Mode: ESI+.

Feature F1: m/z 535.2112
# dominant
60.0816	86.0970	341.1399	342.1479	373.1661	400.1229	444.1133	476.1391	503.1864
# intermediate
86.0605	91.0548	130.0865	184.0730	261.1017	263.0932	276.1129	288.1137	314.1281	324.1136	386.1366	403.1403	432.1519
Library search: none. No confident formula. Precursor loses C3H9N to 476.1391. Small ions: 91.0548 C7H7+, 86.0970 C5H12N+, 86.0605 C4H8NO+, 60.0816 C3H10N+. It comes off at 152 s.

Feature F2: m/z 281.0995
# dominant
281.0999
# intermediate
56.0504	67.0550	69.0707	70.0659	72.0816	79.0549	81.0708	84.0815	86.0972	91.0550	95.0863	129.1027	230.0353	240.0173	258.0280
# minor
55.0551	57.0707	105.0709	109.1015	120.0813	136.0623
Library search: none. No confident formula. Small ions: 136.0623 C5H6N5+, 129.1027 C6H13N2O+, 120.0813 C8H10N+, 109.1015 C8H13+, 105.0709 C8H9+, 95.0863 C7H11+, 91.0550 C7H7+, 81.0708 C6H9+, 79.0549 C6H7+, 72.0816 C4H10N+, 70.0659 C4H8N+, 69.0707 C5H9+, 67.0550 C5H7+, 57.0707 C4H9+, 56.0504 C3H6N+, 55.0551 C4H7+. It comes off at 124 s.

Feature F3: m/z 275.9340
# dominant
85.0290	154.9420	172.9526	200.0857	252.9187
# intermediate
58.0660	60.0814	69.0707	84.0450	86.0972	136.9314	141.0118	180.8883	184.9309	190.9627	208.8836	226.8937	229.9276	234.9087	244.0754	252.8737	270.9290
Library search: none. No confident formula. Small ions: 69.0707 C5H9+, 60.0814 C3H10N+, 58.0660 C3H8N+. It comes off at 39 s.

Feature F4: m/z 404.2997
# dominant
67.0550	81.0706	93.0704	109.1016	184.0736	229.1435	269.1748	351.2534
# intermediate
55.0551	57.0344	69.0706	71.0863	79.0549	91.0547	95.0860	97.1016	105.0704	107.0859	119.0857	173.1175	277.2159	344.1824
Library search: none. Candidate ion formulas, none certain: C21H42NO6+ 0.65. Assuming C21H42NO6+: assigned ions: 351.2534 C21H35O4+, 229.1435 C12H21O4+, 173.1175 C9H17O3+, 119.0857 C9H11+, 109.1016 C8H13+, 107.0859 C8H11+, 105.0704 C8H9+, 97.1016 C7H13+, 95.0860 C7H11+, 93.0704 C7H9+, 91.0547 C7H7+, 81.0706 C6H9+, 79.0549 C6H7+, 71.0863 C5H11+, 69.0706 C5H9+, 67.0550 C5H7+, 57.0344 C3H5O+, 55.0551 C4H7+. It comes off at 168 s.

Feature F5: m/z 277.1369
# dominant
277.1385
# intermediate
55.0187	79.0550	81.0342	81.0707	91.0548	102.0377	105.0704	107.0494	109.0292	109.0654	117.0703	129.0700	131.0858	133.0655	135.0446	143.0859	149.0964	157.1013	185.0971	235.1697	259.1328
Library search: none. Candidate ion formulas, none certain: C15H21N2OS+ 0.35. Small ions: 157.1013 C12H13+, 143.0859 C11H11+, 131.0858 C10H11+, 129.0700 C10H9+, 117.0703 C9H9+, 109.0654 C7H9O+, 105.0704 C8H9+, 91.0548 C7H7+, 81.0707 C6H9+, 81.0342 C5H5O+, 79.0550 C6H7+, 55.0187 C3H3O+. It comes off at 146 s.

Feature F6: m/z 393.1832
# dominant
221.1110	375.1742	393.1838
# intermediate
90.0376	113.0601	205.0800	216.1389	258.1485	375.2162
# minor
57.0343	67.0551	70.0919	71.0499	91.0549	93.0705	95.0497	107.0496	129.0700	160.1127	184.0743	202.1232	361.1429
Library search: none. Candidate ion formulas, none certain: C20H29N2O4S+ 0.75. The first would be C20H28N2O4S as [M+H]+. Assuming C20H29N2O4S+: assigned ions: 375.1742 C20H27N2O3S+, 221.1110 C12H17N2S+, 216.1389 C14H18NO+, 205.0800 C11H13N2S+, 202.1232 C13H16NO+, 160.1127 C11H14N+, 129.0700 C10H9+, 113.0601 C6H9O2+, 107.0496 C7H7O+, 95.0497 C6H7O+, 93.0705 C7H9+, 91.0549 C7H7+, 90.0376 C3H8NS+, 71.0499 C4H7O+, 67.0551 C5H7+, 57.0343 C3H5O+. Precursor loses H2O to 375.1742. It comes off at 149 s.

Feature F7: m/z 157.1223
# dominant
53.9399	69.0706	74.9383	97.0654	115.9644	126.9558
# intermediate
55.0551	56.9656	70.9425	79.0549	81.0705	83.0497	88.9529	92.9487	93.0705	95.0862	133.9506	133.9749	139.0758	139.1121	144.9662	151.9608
Ion C9H17O2+, likely [M+H]+ of C9H16O2; structure open. Some main peaks are unassigned, so the spectrum may be mixed. It comes off at 447 s.

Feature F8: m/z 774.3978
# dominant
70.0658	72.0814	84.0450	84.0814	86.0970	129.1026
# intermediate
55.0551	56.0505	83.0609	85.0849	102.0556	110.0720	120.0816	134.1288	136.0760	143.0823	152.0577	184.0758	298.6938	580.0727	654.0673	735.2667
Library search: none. No confident formula. Small ions: 143.0823 C6H11N2O2+, 134.1288 C5H16N3O+, 120.0816 C8H10N+, 102.0556 C4H8NO2+, 86.0970 C5H12N+, 84.0814 C5H10N+, 84.0450 C4H6NO+, 83.0609 C4H7N2+, 72.0814 C4H10N+, 70.0658 C4H8N+, 56.0505 C3H6N+, 55.0551 C4H7+. It comes off at 363 s.

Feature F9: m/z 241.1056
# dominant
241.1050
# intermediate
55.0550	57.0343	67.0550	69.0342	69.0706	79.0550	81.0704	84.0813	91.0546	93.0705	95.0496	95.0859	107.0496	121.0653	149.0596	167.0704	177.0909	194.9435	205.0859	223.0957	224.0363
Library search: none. Candidate ion formulas, none certain: C11H14N4NaO+ 0.09. Precursor loses H2O to 223.0957, 2 H2O to 205.0859, CH2O2 + H2O to 177.0909, C6H10O4 to 95.0496. Small ions: 107.0496 C7H7O+, 95.0859 C7H11+, 95.0496 C6H7O+, 91.0546 C7H7+, 84.0813 C5H10N+, 81.0704 C6H9+, 79.0550 C6H7+, 69.0706 C5H9+, 69.0342 C4H5O+, 67.0550 C5H7+, 57.0343 C3H5O+, 55.0550 C4H7+. It comes off at 128 s.

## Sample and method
Species: Mus musculus
Acquired on: Q Exactive Plus
Extract: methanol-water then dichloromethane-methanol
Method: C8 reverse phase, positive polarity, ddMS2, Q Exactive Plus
Material: lung tissue
Treatment: influenza A virus infection
Latitude and longitude as deposited: 35.19 N, 97.44 W
Health: influenza
Title: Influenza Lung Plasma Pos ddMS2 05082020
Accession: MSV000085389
